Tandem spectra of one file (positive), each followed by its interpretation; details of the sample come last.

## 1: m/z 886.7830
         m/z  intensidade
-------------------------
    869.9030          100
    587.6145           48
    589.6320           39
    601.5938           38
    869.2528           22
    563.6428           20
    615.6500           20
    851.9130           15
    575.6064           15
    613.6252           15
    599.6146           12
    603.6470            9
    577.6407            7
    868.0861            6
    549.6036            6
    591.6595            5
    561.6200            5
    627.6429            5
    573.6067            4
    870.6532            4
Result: Tentative composition C56H104NO6+. Retention time: 70.1 min.

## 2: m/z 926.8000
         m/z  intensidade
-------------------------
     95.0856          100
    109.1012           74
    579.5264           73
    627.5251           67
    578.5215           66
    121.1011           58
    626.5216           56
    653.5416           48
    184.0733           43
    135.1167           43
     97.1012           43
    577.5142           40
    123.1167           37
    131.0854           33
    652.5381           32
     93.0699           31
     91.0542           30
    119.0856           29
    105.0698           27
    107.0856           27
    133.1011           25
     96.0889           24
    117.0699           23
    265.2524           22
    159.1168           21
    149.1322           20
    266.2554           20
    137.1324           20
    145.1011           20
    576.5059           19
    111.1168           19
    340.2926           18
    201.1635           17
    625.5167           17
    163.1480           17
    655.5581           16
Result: By mass alone: 163.1480 C12H19+, 159.1168 C12H15+, 149.1322 C11H17+, 145.1011 C11H13+, 137.1324 C10H17+, 135.1167 C10H15+, 133.1011 C10H13+, 131.0854 C10H11+, 123.1167 C9H15+, 121.1011 C9H13+, 119.0856 C9H11+, 117.0699 C9H9+, 111.1168 C8H15+, 109.1012 C8H13+, 107.0856 C8H11+, 105.0698 C8H9+, 97.1012 C7H13+, 95.0856 C7H11+, 93.0699 C7H9+, 91.0542 C7H7+. Possible markers: 91.0542 (benzyl or tropylium). No confident formula. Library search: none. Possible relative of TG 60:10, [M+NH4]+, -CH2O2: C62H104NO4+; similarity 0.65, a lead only. Retention time: 70.0 min.

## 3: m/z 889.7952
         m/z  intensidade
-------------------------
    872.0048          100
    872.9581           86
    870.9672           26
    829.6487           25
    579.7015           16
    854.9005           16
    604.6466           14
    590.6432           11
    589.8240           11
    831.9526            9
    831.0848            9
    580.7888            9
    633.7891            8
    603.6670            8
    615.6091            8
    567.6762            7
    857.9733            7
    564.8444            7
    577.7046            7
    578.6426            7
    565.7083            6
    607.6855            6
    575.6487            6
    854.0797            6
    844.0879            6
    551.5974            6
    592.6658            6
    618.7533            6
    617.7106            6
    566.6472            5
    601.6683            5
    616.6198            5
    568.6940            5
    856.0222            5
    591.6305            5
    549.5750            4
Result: Tentative composition C55H105N2O6+. Another ion of the same compound would help confirm this. Retention time: 70.3 min.

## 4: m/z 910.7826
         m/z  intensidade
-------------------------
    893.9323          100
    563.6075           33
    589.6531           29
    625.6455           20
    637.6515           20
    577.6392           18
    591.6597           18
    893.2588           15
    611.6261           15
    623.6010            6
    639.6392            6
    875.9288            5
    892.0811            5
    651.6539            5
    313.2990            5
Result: Tentative composition C58H104NO6+. Retention time: 69.8 min.

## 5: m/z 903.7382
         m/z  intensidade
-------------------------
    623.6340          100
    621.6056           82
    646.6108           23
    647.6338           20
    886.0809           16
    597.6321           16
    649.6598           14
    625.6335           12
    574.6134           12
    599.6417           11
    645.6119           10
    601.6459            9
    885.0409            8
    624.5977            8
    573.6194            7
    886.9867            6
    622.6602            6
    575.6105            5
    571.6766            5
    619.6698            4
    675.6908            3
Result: Likely formula C57H100O6 ([M+Na]+, ion C57H100NaO6+). This scan alone may not settle the call. Retention time: 69.9 min.
Annotated peaks: m/z 645.6119 C41H82NaO3+ | m/z 623.6340 C41H83O3+ | m/z 575.6105 C40H79O+

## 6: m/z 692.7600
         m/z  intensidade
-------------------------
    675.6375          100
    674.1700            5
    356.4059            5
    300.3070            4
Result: Likely inorganic or metal-containing ion. This scan alone may not settle the call. Retention time: 70.6 min.

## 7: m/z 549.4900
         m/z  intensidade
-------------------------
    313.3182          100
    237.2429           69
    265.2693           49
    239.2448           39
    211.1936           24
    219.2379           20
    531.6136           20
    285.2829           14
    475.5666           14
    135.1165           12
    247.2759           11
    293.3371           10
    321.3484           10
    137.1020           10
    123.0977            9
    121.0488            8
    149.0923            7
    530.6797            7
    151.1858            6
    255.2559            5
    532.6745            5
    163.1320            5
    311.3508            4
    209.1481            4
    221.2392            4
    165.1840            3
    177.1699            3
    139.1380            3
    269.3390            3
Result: Ion formula C35H65O4+; adduct and structure open. This scan alone may not settle the call. Retention time: 70.2 min.

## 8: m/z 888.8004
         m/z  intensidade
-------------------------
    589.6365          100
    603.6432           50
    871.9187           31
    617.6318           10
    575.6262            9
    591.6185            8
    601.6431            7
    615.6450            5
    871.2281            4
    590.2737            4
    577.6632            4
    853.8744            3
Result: Tentative composition C56H106NO6+. Retention time: 70.6 min.

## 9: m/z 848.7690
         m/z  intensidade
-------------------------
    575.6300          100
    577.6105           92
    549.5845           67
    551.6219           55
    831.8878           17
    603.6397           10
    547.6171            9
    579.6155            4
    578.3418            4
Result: Ion formula C53H102NO6+; adduct and structure open. This scan alone may not settle the call. Retention time: 70.4 min.

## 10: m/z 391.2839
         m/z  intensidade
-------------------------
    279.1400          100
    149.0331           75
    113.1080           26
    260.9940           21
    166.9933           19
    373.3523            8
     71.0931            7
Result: Tentative composition C24H39O4+. This scan alone may not settle the call. Some main peaks are unassigned, so the spectrum may be mixed. Retention time: 70.2 min.

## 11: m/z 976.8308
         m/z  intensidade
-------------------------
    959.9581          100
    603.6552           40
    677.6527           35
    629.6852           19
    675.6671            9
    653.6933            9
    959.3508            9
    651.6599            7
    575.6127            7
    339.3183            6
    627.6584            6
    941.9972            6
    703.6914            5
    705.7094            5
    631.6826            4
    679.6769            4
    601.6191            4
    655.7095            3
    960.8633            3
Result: Tentative composition C63H110NO6+. This scan alone may not settle the call. Some main peaks are unassigned, so the spectrum may be mixed. Retention time: 70.4 min.

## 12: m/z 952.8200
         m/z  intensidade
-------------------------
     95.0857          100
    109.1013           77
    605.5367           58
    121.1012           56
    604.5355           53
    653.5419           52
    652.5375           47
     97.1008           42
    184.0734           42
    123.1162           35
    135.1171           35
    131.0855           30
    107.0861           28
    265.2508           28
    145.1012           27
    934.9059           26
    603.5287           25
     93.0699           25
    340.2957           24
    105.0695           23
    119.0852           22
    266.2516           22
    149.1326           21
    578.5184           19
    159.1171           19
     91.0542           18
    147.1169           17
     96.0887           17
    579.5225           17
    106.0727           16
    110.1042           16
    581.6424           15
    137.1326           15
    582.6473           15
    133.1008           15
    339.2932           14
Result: By mass alone: 159.1171 C12H15+, 149.1326 C11H17+, 147.1169 C11H15+, 145.1012 C11H13+, 137.1326 C10H17+, 135.1171 C10H15+, 133.1008 C10H13+, 131.0855 C10H11+, 121.1012 C9H13+, 119.0852 C9H11+, 109.1013 C8H13+, 107.0861 C8H11+, 105.0695 C8H9+, 97.1008 C7H13+, 95.0857 C7H11+, 93.0699 C7H9+, 91.0542 C7H7+. Possible markers: 91.0542 (benzyl or tropylium). No confident formula. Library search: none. Retention time: 70.3 min.

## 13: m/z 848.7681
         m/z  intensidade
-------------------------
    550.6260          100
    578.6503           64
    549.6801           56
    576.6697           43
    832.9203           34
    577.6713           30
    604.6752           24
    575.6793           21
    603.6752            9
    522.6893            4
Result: Tentative composition C53H102NO6+. Retention time: 70.0 min.

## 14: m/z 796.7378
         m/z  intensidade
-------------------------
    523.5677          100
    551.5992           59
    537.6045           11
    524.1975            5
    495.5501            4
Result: Tentative composition C49H98NO6+. Retention time: 70.0 min.
Annotated peaks: m/z 495.5501 C34H71O+

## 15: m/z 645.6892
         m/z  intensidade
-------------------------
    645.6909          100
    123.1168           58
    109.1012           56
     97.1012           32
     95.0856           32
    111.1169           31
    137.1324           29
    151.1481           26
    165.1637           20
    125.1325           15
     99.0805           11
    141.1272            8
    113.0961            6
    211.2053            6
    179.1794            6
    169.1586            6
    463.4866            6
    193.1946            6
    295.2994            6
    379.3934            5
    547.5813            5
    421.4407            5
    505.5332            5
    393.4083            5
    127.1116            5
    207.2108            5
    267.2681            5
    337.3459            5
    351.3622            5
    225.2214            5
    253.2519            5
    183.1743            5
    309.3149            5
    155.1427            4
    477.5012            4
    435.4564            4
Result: By mass alone: 165.1637 C12H21+, 151.1481 C11H19+, 137.1324 C10H17+, 125.1325 C9H17+, 123.1168 C9H15+, 111.1169 C8H15+, 109.1012 C8H13+, 97.1012 C7H13+, 95.0856 C7H11+. Candidate ion formulas, none certain: C45H89O+ 0.42. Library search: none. Retention time: 70.1 min.

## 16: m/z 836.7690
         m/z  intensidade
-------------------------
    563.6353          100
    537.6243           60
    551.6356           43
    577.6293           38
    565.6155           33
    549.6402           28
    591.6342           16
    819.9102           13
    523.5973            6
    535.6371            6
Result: Ion formula C52H102NO6+; adduct and structure open. This scan alone may not settle the call. Retention time: 70.5 min.
Annotated peaks: m/z 577.6293 C40H81O+

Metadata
Organism or sample type: Homo sapiens
Mass spectrometer: LTQ Orbitrap Velos
Preparation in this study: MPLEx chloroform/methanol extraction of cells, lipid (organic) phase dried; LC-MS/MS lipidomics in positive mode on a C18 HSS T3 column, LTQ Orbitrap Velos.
Time: 48 h
Treatment: mock infection (control)
Material: primary lung fibroblasts
Method: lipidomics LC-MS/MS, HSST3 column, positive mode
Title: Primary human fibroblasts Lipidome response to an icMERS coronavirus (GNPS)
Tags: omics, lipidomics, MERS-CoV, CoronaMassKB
